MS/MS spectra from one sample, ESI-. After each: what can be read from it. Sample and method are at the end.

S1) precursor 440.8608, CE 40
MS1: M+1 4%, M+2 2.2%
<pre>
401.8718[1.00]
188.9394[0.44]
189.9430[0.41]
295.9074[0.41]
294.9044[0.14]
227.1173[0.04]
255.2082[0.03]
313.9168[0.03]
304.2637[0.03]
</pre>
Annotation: Reads as inorganic or metal-containing ion. tR 16.1 min.

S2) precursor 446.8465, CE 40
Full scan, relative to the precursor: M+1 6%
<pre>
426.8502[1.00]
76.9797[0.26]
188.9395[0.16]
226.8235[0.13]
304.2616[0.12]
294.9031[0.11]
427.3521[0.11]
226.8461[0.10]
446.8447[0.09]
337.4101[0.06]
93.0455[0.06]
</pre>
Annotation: Reads as inorganic or metal-containing ion. tR 16.1 min.

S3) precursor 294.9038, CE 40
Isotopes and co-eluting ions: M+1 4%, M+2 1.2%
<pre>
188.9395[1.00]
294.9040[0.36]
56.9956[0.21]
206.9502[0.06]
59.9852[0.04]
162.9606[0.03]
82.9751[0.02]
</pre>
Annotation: Reads as inorganic or metal-containing ion. tR 16.0 min.

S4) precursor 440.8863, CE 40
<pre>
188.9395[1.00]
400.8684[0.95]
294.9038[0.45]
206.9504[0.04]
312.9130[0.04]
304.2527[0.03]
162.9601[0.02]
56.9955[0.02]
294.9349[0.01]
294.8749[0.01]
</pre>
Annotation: Reads as inorganic or metal-containing ion. The spectrum may be mixed. tR 16.1 min.

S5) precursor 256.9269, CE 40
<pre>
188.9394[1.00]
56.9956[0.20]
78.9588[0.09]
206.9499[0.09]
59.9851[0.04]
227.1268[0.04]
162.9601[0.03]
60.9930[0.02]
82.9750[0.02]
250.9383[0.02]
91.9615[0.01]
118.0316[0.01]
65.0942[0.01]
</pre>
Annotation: Reads as inorganic or metal-containing ion. tR 16.1 min.

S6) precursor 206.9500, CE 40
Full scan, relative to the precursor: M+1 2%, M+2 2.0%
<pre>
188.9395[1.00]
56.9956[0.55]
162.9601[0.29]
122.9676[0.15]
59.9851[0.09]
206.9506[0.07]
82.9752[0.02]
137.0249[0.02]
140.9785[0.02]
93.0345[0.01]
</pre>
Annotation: Reads as inorganic or metal-containing ion. tR 16.1 min.

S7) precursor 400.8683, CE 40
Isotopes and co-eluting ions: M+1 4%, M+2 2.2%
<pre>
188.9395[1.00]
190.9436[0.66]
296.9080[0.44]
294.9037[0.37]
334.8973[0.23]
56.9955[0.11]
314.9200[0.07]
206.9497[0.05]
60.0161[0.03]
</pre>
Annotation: Reads as inorganic or metal-containing ion. tR 16.0 min.

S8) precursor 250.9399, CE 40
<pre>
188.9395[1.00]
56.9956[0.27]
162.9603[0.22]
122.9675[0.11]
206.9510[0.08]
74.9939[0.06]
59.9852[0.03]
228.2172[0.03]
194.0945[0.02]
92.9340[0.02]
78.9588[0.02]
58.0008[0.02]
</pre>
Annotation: Reads as inorganic or metal-containing ion. tR 16.0 min.

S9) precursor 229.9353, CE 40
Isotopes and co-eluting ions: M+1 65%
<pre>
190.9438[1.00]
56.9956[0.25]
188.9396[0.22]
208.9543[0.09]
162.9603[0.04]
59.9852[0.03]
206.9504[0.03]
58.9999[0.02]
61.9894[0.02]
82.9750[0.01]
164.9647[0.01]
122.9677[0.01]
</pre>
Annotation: Reads as inorganic or metal-containing ion. tR 16.2 min.

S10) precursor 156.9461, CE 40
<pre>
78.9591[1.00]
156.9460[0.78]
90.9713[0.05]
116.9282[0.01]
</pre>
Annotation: Reads as inorganic or metal-containing ion. The spectrum may be mixed. tR 16.2 min.

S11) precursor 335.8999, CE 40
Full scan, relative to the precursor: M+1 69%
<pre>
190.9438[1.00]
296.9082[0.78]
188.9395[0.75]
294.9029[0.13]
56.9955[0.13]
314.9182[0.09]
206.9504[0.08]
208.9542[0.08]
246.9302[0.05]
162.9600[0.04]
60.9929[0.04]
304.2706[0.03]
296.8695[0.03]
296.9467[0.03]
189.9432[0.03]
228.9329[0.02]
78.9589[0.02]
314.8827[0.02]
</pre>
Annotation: Reads as inorganic or metal-containing ion. tR 16.2 min.

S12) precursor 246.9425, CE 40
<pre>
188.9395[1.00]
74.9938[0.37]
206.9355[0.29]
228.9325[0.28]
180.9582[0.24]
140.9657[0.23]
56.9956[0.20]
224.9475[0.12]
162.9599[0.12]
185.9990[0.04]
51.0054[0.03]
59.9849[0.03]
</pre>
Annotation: Reads as inorganic or metal-containing ion. tR 16.0 min.

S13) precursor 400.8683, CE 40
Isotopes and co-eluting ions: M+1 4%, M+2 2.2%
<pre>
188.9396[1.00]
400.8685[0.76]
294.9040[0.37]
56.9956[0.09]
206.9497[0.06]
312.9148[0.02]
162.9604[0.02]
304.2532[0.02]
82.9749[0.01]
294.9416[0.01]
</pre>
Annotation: Reads as inorganic or metal-containing ion. tR 16.0 min.

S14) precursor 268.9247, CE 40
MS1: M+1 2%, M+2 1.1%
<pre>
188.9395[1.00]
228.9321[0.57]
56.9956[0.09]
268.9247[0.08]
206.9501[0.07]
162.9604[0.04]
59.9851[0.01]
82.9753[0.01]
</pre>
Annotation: Reads as inorganic or metal-containing ion. tR 16.0 min.

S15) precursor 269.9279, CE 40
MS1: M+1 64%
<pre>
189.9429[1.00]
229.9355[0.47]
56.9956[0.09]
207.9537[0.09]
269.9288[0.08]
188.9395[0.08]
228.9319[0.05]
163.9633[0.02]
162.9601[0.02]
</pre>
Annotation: Reads as inorganic or metal-containing ion. tR 16.1 min.

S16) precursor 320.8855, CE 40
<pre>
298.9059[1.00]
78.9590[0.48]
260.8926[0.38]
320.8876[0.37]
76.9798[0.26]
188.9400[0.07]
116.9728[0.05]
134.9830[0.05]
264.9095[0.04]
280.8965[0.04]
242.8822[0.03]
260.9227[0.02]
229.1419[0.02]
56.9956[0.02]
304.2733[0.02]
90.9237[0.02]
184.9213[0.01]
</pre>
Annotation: Reads as inorganic or metal-containing ion. tR 16.1 min.

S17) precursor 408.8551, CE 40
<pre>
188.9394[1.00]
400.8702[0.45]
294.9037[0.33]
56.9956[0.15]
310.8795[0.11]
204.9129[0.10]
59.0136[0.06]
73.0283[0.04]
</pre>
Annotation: Reads as inorganic or metal-containing ion. tR 16.2 min.

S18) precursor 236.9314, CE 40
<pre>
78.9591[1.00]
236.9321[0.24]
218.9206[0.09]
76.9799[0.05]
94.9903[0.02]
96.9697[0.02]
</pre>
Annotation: Reads as inorganic or metal-containing ion. tR 16.1 min.

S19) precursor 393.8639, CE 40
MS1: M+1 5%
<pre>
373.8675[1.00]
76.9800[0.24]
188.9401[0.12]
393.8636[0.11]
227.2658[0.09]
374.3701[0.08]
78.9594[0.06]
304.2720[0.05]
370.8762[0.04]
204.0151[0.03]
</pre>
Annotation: Reads as inorganic or metal-containing ion. tR 16.1 min.

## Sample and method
Mass spectrometer: Thermo Q Exactive HF-X Orbitrap
This injection: run type: pooled QC; method: negative ion data-dependent MS/MS; chromatography: HILIC; SeQuant ZIC- pHILIC (150 x 2.1mm,5um); material: Blood (serum)
Title: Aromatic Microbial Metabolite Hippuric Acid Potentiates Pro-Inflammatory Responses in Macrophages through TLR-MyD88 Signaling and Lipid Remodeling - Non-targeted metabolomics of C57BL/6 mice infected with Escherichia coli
